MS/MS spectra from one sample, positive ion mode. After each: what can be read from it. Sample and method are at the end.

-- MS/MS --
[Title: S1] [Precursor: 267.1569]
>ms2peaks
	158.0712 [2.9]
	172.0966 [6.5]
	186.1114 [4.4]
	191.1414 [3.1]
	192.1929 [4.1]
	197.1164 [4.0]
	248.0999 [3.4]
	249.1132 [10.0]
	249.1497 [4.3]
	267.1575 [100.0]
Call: Tentative composition C15H23O4+. This scan alone may not settle the call. RT = 3.0 min

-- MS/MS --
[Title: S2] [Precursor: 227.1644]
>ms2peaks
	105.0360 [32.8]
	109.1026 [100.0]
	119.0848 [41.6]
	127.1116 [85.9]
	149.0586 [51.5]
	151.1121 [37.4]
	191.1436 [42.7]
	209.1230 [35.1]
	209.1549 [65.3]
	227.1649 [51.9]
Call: Composition C13H23O3+; not identified further. RT = 3.0 min

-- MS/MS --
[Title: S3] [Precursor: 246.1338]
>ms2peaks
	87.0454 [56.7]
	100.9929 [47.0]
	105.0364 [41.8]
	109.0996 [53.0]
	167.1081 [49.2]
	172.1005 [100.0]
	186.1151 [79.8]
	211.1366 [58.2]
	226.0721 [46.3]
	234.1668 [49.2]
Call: Tentative composition C11H20NO5+. This scan alone may not settle the call. Some main peaks are unassigned, so the spectrum may be mixed. RT = 3.0 min

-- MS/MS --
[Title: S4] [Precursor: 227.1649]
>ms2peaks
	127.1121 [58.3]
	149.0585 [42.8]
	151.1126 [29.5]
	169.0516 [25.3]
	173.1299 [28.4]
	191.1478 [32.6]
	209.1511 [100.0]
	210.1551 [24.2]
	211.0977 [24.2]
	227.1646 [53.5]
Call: Tentative composition C13H23O3+. Some main peaks are unassigned, so the spectrum may be mixed. RT = 3.0 min

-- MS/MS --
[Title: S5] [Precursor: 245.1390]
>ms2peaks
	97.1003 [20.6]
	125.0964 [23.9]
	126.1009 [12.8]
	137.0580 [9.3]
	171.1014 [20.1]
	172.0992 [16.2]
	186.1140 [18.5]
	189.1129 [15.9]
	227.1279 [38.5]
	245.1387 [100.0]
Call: Tentative composition C12H21O5+. RT = 3.1 min

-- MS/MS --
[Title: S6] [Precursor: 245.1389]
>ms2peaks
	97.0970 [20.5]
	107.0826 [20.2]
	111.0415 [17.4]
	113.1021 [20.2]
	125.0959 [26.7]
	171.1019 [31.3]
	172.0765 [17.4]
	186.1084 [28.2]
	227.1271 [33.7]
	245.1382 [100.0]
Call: Composition C12H21O5+; not identified further. This scan alone may not settle the call. Some main peaks are unassigned, so the spectrum may be mixed. RT = 3.1 min

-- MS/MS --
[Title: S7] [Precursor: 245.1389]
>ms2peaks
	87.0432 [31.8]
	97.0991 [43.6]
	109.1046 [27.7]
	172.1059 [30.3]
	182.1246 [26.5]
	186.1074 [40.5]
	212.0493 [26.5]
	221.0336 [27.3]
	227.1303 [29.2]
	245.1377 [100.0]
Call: Tentative composition C12H21O5+. This scan alone may not settle the call. Some main peaks are unassigned, so the spectrum may be mixed. RT = 3.1 min

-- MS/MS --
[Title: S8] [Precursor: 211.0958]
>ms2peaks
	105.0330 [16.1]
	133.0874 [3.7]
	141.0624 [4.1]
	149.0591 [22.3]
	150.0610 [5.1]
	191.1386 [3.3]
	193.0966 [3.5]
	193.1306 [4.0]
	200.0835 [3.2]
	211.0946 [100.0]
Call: Tentative composition C11H15O4+. RT = 3.1 min

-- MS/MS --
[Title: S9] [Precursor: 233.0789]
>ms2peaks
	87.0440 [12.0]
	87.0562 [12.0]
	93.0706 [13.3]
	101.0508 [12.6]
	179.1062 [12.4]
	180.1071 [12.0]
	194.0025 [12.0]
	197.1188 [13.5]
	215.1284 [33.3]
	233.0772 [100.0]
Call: Tentative composition C11H14NaO4+. This ion alone may not settle the call. Some main peaks are unassigned, so the spectrum may be mixed. RT = 3.2 min

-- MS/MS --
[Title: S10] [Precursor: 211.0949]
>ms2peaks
	95.0832 [3.7]
	98.9861 [3.4]
	105.0341 [9.2] C7H5O+
	130.0892 [2.7]
	149.0602 [28.9] C9H9O2+ (loss of C2H6O2)
	150.0638 [2.8]
	171.1025 [3.9]
	193.1222 [5.8]
	202.9425 [2.5]
	211.0947 [100.0] C11H15O4+ precursor
Call: C11H15O4+; most likely C11H14O4 as [M+H]+. No structure assigned. This scan alone may not settle the call. (p = 0.74). RT = 3.2 min.
Chance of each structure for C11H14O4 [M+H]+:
- 2-(2-Hydroxyethoxy)ethyl benzoate, O=C(OCCOCCO)c1ccccc1 10%
- something else 90%

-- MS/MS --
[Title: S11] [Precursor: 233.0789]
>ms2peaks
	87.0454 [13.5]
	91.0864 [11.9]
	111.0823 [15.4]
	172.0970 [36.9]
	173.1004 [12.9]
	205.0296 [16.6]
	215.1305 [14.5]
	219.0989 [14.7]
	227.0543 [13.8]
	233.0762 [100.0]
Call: Tentative composition C11H14NaO4+. This ion alone may not settle the call. Some main peaks are unassigned, so the spectrum may be mixed. RT = 3.2 min

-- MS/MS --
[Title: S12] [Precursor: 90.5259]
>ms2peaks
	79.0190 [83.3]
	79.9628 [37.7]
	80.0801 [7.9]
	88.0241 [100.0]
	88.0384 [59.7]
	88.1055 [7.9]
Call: No confident formula. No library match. RT = 3.3 min

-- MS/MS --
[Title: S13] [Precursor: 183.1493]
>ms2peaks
	85.0677 [10.9]
	97.9689 [10.4]
	105.0324 [15.8]
	143.0337 [9.0]
	156.1382 [100.0] C9H18NO+ (loss of HCN)
	157.1415 [18.7]
	159.9706 [9.8]
	160.0586 [13.0]
	163.0281 [14.8]
	183.1501 [89.6] C10H19N2O+ precursor
Call: Tentative composition C10H19N2O+. (p = 0.51). RT = 3.3 min

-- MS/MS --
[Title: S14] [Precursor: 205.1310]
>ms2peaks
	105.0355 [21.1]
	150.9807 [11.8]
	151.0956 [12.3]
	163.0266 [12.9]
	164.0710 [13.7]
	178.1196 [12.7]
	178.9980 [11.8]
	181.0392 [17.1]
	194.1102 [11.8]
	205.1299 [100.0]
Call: Composition C10H18N2NaO+; not identified further. This ion alone may not settle the call. RT = 3.3 min

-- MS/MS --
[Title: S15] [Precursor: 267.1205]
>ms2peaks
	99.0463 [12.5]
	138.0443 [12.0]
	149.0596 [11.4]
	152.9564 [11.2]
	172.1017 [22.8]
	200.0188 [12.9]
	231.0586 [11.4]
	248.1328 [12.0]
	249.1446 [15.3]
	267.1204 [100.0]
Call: Tentative composition C12H20NaO5+. This ion alone may not settle the call. RT = 3.4 min

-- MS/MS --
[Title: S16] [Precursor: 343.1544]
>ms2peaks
	105.0328 [45.0] C7H5O+
	137.0673 [13.5]
	163.0770 [100.0] C10H11O2+
	173.1161 [11.1] C9H17O3+
	211.1287 [11.6]
	249.0576 [11.4]
	271.0862 [11.6]
	285.0685 [11.1]
	319.0967 [11.1]
	341.2717 [11.7]
Call: Tentatively Di(propylene glycol) dibenzoate, CC(COCC(C)OC(=O)c1ccccc1)OC(=O)c1ccccc1 (C20H22O5, [M+H]+). Class: Benzene and substituted derivatives. (p = 0.54). RT = 3.5 min.
Chance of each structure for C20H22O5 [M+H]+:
- Di(propylene glycol) dibenzoate, CC(COCC(C)OC(=O)c1ccccc1)OC(=O)c1ccccc1 54%
- 3-(3-benzoyloxypropoxy)propyl benzoate, O=C(OCCCOCCCOC(=O)c1ccccc1)c1ccccc1 8%
- 2-(2-benzoyloxypropoxy)propyl benzoate, CC(COC(=O)c1ccccc1)OCC(C)OC(=O)c1ccccc1 7%
- something else 31%

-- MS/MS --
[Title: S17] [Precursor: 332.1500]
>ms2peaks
	99.0879 [8.5]
	105.0294 [13.3]
	149.0063 [8.1]
	149.0605 [100.0] C9H9O2+
	150.0627 [10.2]
	191.0591 [13.2]
	217.0759 [14.6]
	226.1291 [7.7]
	253.1155 [9.8]
	289.0784 [7.9]
Call: Tentative composition C18H22NO5+. (p = 0.81). RT = 3.5 min.
Chance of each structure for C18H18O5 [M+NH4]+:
- Diethylene glycol dibenzoate, O=C(OCCOCCOC(=O)c1ccccc1)c1ccccc1 21%
- something else 79%

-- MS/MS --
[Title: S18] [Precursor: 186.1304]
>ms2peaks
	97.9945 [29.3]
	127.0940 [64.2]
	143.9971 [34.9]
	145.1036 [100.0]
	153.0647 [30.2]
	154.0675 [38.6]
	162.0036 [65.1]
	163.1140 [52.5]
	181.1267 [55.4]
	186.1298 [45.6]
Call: No confident formula. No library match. RT = 3.5 min

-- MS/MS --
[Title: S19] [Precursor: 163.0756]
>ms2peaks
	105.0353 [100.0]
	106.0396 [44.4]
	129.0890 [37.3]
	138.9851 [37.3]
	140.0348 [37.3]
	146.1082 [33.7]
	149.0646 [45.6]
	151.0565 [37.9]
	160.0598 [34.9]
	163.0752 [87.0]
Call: Tentative composition C10H11O2+. This scan alone may not settle the call. Some main peaks are unassigned, so the spectrum may be mixed. RT = 3.5 min

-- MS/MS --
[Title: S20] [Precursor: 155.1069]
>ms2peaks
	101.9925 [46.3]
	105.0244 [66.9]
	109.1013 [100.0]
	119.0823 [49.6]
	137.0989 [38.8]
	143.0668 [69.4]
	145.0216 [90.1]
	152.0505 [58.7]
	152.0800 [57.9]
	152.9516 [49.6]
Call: Composition C9H15O2+; not identified further. Some main peaks are unassigned, so the spectrum may be mixed. RT = 3.5 min

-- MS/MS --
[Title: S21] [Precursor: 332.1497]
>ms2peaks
	105.0331 [14.9] C7H5O+
	149.0595 [100.0] C9H9O2+
	149.1373 [12.2]
	157.0629 [10.9]
	163.1151 [10.7]
	229.0833 [12.4]
	244.0999 [10.6]
	248.0858 [14.1]
	313.1439 [10.6]
	322.0762 [12.4]
Call: Tentative composition C18H22NO5+. (p = 0.78). RT = 3.5 min.
Chance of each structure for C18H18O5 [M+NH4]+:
- Diethylene glycol dibenzoate, O=C(OCCOCCOC(=O)c1ccccc1)c1ccccc1 20%
- something else 80%

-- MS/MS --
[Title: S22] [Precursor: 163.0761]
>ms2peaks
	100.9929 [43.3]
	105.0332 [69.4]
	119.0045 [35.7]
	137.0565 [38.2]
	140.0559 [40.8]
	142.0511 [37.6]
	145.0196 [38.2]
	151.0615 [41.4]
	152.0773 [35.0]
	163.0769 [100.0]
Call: Composition C10H11O2+; not identified further. This scan alone may not settle the call. Some main peaks are unassigned, so the spectrum may be mixed. RT = 3.5 min

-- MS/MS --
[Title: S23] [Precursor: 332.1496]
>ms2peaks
	122.0735 [14.0]
	123.0508 [15.5]
	149.0603 [100.0] C9H9O2+
	150.0626 [18.7]
	151.0419 [11.7]
	199.0274 [16.1]
	200.1003 [11.3]
	203.0954 [14.7]
	234.1301 [13.4] C17H16N+ (loss of CH6O5)
	291.0623 [11.5]
Call: Tentative composition C18H22NO5+. (p = 0.80). RT = 3.5 min

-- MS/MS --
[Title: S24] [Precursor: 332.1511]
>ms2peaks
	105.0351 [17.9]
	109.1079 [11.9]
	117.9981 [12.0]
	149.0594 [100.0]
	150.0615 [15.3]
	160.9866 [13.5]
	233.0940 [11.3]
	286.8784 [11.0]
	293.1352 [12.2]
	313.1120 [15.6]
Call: Tentative composition C18H22NO5+. RT = 3.6 min

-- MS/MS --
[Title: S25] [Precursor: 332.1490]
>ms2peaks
	99.0807 [10.4] C6H11O+
	105.0337 [15.3] C7H5O+
	125.0971 [13.3] C8H13O+
	149.0605 [100.0] C9H9O2+
	150.0635 [17.4]
	161.0597 [15.0] C10H9O2+
	204.0941 [11.6]
	207.0730 [14.1]
	297.1759 [10.7]
	312.2087 [11.8]
Call: Tentative composition C18H22NO5+. (p = 0.64). RT = 3.6 min

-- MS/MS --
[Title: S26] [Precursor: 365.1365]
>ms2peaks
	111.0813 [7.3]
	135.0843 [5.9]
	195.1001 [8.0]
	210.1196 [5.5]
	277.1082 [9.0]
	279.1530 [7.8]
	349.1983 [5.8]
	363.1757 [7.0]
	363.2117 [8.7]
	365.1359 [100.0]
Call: Tentative composition C20H22NaO5+. This ion alone may not settle the call. RT = 3.6 min

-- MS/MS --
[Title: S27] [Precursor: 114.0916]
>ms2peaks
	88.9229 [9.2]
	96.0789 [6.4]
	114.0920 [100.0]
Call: Composition C6H12NO+; not identified further. This scan alone may not settle the call. RT = 3.7 min

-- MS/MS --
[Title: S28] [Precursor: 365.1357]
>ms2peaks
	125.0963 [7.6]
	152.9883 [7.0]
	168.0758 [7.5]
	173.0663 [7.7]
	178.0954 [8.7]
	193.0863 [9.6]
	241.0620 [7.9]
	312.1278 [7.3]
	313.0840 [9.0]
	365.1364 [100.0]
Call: Tentative composition C20H22NaO5+. This ion alone may not settle the call. RT = 3.7 min

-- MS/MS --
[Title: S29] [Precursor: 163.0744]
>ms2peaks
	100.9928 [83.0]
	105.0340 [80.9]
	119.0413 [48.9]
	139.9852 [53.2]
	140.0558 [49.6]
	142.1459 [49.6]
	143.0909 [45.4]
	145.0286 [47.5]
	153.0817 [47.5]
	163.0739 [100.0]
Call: Tentative composition C10H11O2+. This scan alone may not settle the call. Some main peaks are unassigned, so the spectrum may be mixed. RT = 3.7 min

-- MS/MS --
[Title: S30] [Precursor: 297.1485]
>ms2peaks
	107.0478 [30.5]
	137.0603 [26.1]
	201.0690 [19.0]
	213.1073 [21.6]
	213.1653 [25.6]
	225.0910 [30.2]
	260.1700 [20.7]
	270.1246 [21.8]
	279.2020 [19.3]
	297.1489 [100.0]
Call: Tentative composition C19H21O3+. Some main peaks are unassigned, so the spectrum may be mixed. RT = 3.7 min

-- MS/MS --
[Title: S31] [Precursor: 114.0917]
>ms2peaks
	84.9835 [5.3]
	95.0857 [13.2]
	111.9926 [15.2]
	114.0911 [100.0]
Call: Tentative composition C6H12NO+. RT = 3.7 min

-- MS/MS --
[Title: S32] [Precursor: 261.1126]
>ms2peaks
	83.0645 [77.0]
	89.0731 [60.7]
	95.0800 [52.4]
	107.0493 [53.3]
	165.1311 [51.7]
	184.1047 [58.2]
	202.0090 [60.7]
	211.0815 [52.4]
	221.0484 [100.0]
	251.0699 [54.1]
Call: Tentative composition C13H18NaO4+. This ion alone may not settle the call. Some main peaks are unassigned, so the spectrum may be mixed. RT = 3.8 min

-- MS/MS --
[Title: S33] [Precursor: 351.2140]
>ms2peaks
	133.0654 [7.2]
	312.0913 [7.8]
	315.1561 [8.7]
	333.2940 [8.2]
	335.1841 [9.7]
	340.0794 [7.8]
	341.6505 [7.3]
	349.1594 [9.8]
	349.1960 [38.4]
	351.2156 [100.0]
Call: Tentative composition C18H32NaO5+. This ion alone may not settle the call. RT = 3.8 min

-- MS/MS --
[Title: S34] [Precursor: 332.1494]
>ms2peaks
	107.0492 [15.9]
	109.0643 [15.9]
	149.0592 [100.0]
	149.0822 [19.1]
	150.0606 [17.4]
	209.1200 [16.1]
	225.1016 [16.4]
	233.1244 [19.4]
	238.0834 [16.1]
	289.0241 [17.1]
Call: Tentative composition C18H22NO5+. Some main peaks are unassigned, so the spectrum may be mixed. RT = 3.8 min

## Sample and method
Source: Homo sapiens
Mass spectrometer: maXis (Bruker Daltonics maXis series)
Preparation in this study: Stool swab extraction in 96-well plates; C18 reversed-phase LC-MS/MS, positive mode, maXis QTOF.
Material: human stool
Data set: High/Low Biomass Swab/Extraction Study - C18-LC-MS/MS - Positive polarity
